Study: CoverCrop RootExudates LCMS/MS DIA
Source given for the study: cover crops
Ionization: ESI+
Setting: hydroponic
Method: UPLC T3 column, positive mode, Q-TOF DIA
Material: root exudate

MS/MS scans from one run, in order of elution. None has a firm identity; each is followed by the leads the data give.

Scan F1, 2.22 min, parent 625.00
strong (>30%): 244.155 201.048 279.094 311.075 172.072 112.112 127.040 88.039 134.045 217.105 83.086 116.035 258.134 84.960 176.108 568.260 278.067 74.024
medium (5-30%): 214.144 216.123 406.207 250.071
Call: Likely inorganic or metal-containing ion. This scan alone may not settle the call.

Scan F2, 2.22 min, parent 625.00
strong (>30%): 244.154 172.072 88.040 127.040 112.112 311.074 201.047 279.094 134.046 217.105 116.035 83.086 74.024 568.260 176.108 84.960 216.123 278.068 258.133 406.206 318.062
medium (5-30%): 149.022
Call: Likely inorganic or metal-containing ion. This scan alone may not settle the call.

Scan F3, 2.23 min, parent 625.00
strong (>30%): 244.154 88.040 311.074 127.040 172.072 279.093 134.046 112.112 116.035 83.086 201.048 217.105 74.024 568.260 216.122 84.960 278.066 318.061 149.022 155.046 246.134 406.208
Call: Likely inorganic or metal-containing ion. This scan alone may not settle the call.

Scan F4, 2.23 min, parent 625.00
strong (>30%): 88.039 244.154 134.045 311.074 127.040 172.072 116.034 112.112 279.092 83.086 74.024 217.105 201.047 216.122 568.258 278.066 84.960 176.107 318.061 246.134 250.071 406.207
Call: Likely inorganic or metal-containing ion. This scan alone may not settle the call.

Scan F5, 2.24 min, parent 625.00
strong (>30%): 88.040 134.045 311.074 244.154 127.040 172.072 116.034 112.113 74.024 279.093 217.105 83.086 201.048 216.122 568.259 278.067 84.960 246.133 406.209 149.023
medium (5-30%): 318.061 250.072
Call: Likely inorganic or metal-containing ion. This scan alone may not settle the call.

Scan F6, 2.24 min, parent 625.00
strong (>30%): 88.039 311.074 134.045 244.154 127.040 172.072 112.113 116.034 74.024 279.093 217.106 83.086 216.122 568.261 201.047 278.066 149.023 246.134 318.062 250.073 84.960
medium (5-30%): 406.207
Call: Likely inorganic or metal-containing ion. This scan alone may not settle the call.

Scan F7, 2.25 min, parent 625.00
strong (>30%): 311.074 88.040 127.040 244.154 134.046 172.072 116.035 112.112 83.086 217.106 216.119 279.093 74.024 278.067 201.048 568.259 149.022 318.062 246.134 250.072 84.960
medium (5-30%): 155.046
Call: Likely inorganic or metal-containing ion. This scan alone may not settle the call.

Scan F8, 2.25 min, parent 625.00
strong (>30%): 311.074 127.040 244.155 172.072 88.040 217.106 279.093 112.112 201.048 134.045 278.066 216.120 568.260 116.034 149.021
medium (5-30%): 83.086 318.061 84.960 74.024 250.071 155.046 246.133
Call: Likely inorganic or metal-containing ion. This scan alone may not settle the call.

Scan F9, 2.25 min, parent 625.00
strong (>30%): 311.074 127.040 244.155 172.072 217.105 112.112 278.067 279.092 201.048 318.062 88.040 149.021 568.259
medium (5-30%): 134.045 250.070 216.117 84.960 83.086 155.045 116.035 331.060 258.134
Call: Likely inorganic or metal-containing ion. This scan alone may not settle the call.

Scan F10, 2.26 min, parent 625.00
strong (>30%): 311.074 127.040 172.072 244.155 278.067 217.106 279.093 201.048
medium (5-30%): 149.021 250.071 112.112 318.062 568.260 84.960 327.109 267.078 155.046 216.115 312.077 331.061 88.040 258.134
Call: Likely inorganic or metal-containing ion. This scan alone may not settle the call.

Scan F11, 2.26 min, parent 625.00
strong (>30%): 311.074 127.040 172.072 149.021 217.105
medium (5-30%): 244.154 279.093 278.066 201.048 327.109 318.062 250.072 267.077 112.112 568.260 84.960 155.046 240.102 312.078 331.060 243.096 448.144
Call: Likely inorganic or metal-containing ion. This scan alone may not settle the call.

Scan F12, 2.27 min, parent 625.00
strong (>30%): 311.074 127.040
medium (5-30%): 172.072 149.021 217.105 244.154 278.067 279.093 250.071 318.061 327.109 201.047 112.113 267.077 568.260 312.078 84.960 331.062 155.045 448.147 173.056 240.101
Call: Likely inorganic or metal-containing ion. This scan alone may not settle the call.

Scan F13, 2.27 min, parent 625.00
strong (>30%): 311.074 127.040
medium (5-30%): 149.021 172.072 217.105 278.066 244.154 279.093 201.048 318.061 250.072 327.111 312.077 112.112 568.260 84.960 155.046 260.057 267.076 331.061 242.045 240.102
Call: Likely inorganic or metal-containing ion. This scan alone may not settle the call.

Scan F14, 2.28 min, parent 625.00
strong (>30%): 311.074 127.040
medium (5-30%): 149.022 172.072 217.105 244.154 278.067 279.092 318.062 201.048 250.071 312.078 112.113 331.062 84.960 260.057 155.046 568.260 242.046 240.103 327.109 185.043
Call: Likely inorganic or metal-containing ion. This scan alone may not settle the call.

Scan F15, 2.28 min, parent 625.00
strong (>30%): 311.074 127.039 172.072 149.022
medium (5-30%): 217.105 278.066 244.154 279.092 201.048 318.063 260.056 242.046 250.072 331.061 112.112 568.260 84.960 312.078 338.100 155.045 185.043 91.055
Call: Likely inorganic or metal-containing ion. This scan alone may not settle the call.

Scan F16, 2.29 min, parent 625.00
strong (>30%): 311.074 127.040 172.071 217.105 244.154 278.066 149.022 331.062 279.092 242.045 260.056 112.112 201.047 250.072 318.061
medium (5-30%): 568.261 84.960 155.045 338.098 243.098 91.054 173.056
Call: Likely inorganic or metal-containing ion. This scan alone may not settle the call.

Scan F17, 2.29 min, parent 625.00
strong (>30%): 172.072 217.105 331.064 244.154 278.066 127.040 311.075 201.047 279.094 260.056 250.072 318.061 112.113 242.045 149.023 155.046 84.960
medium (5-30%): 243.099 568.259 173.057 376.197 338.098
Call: Likely inorganic or metal-containing ion. This scan alone may not settle the call.

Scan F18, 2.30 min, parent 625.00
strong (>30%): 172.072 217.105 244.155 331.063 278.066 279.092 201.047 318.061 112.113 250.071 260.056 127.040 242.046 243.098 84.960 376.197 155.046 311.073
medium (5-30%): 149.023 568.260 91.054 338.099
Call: Likely inorganic or metal-containing ion. This scan alone may not settle the call.

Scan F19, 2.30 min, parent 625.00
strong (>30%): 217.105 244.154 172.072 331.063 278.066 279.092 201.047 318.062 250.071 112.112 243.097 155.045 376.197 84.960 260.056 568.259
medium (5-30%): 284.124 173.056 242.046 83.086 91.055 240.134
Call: Likely inorganic or metal-containing ion. This scan alone may not settle the call.

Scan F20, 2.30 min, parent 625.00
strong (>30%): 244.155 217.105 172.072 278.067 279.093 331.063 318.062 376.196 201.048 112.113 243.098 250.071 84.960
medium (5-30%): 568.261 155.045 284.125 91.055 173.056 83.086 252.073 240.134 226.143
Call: Likely inorganic or metal-containing ion. This scan alone may not settle the call.

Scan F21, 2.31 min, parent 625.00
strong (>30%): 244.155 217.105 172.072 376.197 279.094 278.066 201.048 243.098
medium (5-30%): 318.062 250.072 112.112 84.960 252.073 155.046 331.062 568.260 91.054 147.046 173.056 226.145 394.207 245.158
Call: Likely inorganic or metal-containing ion. This scan alone may not settle the call.

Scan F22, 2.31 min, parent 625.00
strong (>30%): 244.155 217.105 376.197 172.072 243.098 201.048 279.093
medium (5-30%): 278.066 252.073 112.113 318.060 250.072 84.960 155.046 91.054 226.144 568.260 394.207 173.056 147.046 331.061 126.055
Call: Likely inorganic or metal-containing ion. This scan alone may not settle the call.
